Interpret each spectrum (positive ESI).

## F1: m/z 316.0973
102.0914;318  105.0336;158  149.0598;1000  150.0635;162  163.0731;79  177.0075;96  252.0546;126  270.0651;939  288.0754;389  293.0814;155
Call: Fragments with one fitting formula: 102.0914 C5H12NO+. Formula: undetermined. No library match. RT 215 s.

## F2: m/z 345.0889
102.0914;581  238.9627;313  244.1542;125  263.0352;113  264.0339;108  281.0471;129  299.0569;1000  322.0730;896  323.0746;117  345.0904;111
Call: Fragments with one fitting formula: 102.0914 C5H12NO+. Formula: undetermined. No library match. RT 221 s.

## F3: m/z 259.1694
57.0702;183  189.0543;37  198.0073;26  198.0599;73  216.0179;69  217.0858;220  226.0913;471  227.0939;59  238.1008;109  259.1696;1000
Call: Best ion formula, uncertain: C17H23O2+. This ion alone may not settle the call. RT 235 s.

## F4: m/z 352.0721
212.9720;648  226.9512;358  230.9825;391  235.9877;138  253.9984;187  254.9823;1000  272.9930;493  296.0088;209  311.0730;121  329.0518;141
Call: Reads as iron adduct ion (FeC14H20N2O5+). Confidence 0.51. RT 256 s.

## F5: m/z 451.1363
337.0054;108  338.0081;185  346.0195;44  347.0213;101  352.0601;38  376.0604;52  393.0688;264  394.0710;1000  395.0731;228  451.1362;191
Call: Best ion formula, uncertain: C20H28KO9+. This ion alone may not settle the call. Much of the strong signal is not assigned to this ion. RT 257 s.

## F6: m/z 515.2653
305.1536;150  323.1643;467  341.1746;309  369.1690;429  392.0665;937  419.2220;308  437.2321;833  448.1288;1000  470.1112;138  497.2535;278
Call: Ion formula C29H39O8+; adduct and structure open. Confidence 0.97. RT 259 s.

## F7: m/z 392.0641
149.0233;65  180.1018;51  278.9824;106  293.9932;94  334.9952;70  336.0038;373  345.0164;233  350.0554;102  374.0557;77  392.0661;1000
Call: Formula: undetermined. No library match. RT 267 s.

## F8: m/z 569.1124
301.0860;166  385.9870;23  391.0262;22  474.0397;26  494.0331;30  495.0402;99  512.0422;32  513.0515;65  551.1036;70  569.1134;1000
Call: Ranked ion formulas (unconfirmed): C29H21N4O7S+, score 0.27. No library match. RT 278 s.

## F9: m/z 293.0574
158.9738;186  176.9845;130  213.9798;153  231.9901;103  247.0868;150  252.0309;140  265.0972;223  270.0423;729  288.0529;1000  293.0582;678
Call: Reads as iron adduct ion (FeC12H17N2O3+). Confidence 0.58. RT 286 s.

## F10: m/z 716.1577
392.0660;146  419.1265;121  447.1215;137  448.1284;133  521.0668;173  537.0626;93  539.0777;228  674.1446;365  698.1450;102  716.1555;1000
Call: Ranked ion formulas (unconfirmed): C28H34ClF3NO15+, score 0.34; C31H30N3O17+, score 0.14. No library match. RT 291 s.

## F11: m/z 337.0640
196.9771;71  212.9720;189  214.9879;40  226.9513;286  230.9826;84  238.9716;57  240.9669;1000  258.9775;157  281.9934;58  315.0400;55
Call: Likely inorganic or metal-containing ion. Confidence 0.65. RT 293 s.

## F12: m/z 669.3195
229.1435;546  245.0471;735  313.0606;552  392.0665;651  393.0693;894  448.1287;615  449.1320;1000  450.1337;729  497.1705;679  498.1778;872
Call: Formula: undetermined. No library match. RT 302 s.

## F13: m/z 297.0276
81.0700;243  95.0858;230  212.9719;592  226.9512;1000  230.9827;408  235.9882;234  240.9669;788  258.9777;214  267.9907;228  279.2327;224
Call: Reads as iron adduct ion (FeC9H13N4O4+). Confidence 0.53. RT 310 s.

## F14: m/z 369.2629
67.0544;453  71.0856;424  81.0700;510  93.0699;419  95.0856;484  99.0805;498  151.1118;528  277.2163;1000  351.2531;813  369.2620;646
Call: Precursor loses H2O to 351.2531. Best ion formula, uncertain: C21H37O5+. Confidence 0.83. RT 311 s.

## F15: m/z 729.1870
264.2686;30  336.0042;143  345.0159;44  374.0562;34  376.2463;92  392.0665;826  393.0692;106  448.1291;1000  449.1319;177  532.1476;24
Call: Formula: undetermined. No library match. RT 330 s.

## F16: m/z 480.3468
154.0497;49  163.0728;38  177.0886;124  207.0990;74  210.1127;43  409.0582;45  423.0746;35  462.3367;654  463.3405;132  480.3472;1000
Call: Precursor loses H2O to 462.3367. Best ion formula, uncertain: C31H46NO3+. Confidence 0.57. RT 354 s.

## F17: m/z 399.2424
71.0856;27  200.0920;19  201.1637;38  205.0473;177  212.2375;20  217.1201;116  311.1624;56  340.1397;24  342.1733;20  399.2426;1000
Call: Fragments with one fitting formula: 71.0856 C5H11+. Formula: undetermined. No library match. RT 359 s.

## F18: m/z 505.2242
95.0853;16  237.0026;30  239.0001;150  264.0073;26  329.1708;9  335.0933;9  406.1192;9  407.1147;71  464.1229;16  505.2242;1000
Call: Fragments with one fitting formula: 95.0853 C7H11+. Formula: undetermined. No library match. RT 363 s.

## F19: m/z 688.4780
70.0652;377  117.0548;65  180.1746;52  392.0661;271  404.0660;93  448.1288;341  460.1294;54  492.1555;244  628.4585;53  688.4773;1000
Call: Precursor loses C2H4O2 to 628.4585. Fragments with one fitting formula: 117.0548 C5H9O3+, 70.0652 C4H8N+. Formula: undetermined. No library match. RT 370 s.

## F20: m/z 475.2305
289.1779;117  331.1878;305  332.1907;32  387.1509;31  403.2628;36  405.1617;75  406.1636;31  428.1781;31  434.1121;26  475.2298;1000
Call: Best ion formula, uncertain: C24H36NaO8+. Confidence 0.61. RT 377 s.

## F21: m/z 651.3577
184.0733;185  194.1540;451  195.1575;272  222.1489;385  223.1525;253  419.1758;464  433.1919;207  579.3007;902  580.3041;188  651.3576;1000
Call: Formula: undetermined. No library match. RT 396 s.

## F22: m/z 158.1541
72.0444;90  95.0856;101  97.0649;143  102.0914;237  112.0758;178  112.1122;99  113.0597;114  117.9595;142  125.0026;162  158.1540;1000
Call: Precursor loses C2H6O to 112.1122, C4H8 to 102.0914. Likely formula C9H19NO ([M+H]+, ion C9H20NO+). RT 407 s.

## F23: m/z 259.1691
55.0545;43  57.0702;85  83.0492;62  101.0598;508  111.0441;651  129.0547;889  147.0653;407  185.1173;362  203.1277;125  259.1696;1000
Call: Best ion formula, uncertain: C17H23O2+. Possibly formed in the source. RT 407 s.

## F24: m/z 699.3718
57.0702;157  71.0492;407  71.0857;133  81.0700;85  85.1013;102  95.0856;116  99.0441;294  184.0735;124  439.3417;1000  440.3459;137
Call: Tentatively the lipid PI 23:1;O (C32H59O14P, [M+H]+). Confidence 0.64. RT 435 s.

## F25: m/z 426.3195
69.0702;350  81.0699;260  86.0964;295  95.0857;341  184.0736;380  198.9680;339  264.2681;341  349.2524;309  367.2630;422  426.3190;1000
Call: Fragments with one fitting formula: 95.0857 C7H11+, 86.0964 C5H12N+, 81.0699 C6H9+, 69.0702 C5H9+. Formula: undetermined. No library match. RT 466 s.

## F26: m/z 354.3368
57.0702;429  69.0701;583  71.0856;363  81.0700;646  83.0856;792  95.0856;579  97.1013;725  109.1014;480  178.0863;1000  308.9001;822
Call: Ion formula C22H44NO2+; adduct and structure open. Confidence 0.98. RT 488 s.

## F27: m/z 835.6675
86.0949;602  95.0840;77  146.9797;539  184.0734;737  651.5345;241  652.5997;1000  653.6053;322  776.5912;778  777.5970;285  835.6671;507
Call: Probably SM 42:2;O2, C47H93N2O6P, as [M+Na]+. Confidence 0.88. RT 501 s.

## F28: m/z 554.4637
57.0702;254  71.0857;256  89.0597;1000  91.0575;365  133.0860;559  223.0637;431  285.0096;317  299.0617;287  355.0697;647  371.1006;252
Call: Likely formula C29H60O8 ([M+NH4]+, ion C29H64NO8+). RT 505 s.

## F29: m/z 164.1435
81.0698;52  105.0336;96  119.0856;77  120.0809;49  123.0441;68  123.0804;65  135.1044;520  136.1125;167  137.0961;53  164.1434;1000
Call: Precursor loses C2H4 to 136.1125, C2H7N to 119.0856. Likely formula C11H17N ([M+H]+, ion C11H18N+). Confidence 0.89. RT 529 s.
Chance of each structure for C11H17N [M+H]+: N,N-diethyl-3-methylaniline, CCN(CC)c1cccc(C)c1: 14%; something else: 86%

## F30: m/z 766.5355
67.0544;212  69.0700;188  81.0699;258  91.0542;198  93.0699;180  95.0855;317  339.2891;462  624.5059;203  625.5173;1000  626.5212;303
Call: Precursor loses C2H8NO4P to 625.5173. Ion formula C43H77NO8P+; adduct and structure open. Confidence 0.99. RT 531 s.

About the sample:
Acquired on: Q Exactive
Extract: ethyl acetate
Run type: standard
Material: altertoxin II
Method: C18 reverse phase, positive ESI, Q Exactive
Title: Chemical and Genetic Fungal Diversity
Tags: LCMS, ALTERNARIA
